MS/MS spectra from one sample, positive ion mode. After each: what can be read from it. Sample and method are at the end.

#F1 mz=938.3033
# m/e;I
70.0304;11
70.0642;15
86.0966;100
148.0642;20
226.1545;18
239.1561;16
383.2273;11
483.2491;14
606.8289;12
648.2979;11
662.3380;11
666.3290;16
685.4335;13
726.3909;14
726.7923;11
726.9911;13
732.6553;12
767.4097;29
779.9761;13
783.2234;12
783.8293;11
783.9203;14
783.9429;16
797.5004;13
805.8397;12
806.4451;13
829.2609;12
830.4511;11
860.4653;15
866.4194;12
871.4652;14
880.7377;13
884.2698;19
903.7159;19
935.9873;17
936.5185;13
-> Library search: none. No confident formula. Losses from the precursor: 3 H2O to 884.2698. Small ions: 86.0966 C5H12N+. RT = 11.9 min

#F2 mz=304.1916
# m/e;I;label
55.0537;15;C4H7+
69.0685;13;
77.0380;6;C6H5+
83.0838;10;
91.0529;7;
103.0553;7;
116.0494;6;C8H6N+
128.0503;7;C9H6N+
128.0599;6;
130.0641;33;
131.0705;6;C6H11O3+
132.0789;7;
144.0438;10;C9H6NO+
145.0519;7;
154.0646;8;C11H8N+
155.0738;6;
158.0598;37;C10H8NO+
159.0658;27;
159.0909;32;
160.0736;35;
162.0571;9;
167.0753;7;
172.0757;42;C11H10NO+
173.0778;14;
174.0529;7;
176.0710;11;C10H10NO2+
183.0677;15;
185.0789;6;
188.0704;44;C11H10NO2+
196.0777;10;
197.0788;6;
210.0922;12;
273.1261;7;
286.1810;100;C18H24NO2+ (loss of H2O)
287.1851;25;
304.1920;22;C18H26NO3+ precursor
-> Best ion formula, uncertain: C18H26NO3+. Estimated probability 0.90. RT = 12.0 min

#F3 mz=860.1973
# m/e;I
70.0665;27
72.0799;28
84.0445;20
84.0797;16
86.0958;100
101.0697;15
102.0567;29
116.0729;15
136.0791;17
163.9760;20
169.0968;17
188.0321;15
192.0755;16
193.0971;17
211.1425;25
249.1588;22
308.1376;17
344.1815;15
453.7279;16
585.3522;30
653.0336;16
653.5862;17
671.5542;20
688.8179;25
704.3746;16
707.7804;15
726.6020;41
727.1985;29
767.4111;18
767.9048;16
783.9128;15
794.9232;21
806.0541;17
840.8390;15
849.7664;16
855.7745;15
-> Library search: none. No confident formula. Small ions: 86.0958 C5H12N+, 84.0445 C4H6NO+. RT = 12.0 min

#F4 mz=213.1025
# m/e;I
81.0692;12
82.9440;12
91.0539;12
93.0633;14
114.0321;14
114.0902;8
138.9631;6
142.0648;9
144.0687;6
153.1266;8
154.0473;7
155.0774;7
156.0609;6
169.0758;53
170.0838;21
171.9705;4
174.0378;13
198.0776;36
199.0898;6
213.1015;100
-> C13H13N2O+; most likely C13H12N2O as [M+H]+. No structure assigned. RT = 12.0 min

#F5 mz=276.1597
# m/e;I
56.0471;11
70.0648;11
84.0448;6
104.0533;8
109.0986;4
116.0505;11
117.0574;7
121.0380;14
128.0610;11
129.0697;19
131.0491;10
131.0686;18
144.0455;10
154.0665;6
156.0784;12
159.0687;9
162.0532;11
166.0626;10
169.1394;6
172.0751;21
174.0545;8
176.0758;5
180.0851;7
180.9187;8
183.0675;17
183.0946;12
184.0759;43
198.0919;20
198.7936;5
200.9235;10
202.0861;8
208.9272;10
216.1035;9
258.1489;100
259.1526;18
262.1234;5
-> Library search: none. Ranked ion formulas (unconfirmed): C16H22NO3+ (score 0.92, explains 44%). The first would be C16H21NO3 as [M+H]+. If C16H22NO3+: main product ions: 258.1489 C16H20NO2+, 202.0861 C12H12NO2+, 198.0919 C13H12NO+, 174.0545 C10H8NO2+, 172.0751 C11H10NO+, 131.0491 C9H7O+, 129.0697 C10H9+, 116.0505 C8H6N+, 84.0448 C4H6NO+, 70.0648 C4H8N+. Losses from the precursor: H2O to 258.1489. RT = 12.0 min

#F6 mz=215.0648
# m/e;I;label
61.0100;10;C2H5S+
77.0378;5;C6H5+
92.0617;7;C7H8+•
103.0561;23;
105.0450;11;C6H5N2+
114.0466;8;C9H6+•
116.0576;9;
130.0644;64;C9H8N+ (loss of C3H3NS)
131.0655;8;
137.1333;4;
141.0547;9;
146.0163;8;
147.0250;10;
154.9800;4;
156.9552;6;
159.0683;5;
168.0836;6;
170.0791;10;
173.0294;11;C10H7NS+•
174.0393;24;
175.0396;4;
179.0588;6;
182.0829;5;
215.0652;100;C12H11N2S+ precursor
-> Best ion formula, uncertain: C12H11N2S+. This scan alone may not settle the call. Estimated probability 0.86. RT = 12.0 min

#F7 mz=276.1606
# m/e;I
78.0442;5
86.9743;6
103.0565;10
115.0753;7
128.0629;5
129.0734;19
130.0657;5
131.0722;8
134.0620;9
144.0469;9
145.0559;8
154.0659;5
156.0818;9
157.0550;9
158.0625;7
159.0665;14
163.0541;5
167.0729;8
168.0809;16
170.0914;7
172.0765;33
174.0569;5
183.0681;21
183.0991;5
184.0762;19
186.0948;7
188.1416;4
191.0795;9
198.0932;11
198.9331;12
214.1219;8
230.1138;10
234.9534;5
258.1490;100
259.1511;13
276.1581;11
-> Ion formula C16H22NO3+; adduct and structure open. This scan alone may not settle the call. RT = 12.0 min

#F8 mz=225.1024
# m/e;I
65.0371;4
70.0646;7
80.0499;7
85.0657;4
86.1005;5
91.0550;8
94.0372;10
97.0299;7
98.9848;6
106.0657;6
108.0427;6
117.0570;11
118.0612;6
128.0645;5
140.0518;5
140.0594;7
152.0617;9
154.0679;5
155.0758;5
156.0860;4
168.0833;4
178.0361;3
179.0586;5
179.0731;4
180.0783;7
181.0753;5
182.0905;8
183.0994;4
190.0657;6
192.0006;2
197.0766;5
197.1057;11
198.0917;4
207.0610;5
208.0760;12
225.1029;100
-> Best ion formula, uncertain: C14H13N2O+. RT = 12.0 min

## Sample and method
Source: Pseudomonas aeruginosa
Mass spectrometer: timsTOF Pro
Time: grown to OD600 about 2
Extract: methanol
Material: bacterial cell pellet
Method: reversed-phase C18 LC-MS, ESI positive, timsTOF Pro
Medium: LB medium
Strain: isolate F2030
Study: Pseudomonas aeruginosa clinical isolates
